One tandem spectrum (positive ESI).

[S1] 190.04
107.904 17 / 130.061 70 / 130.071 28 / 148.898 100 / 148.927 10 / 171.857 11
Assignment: Likely inorganic or metal-containing ion. This scan alone may not settle the call. tR 612 s.

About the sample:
Species: Mus musculus
MS platform: ABI Sciex 5600 TripleTOF
Sample: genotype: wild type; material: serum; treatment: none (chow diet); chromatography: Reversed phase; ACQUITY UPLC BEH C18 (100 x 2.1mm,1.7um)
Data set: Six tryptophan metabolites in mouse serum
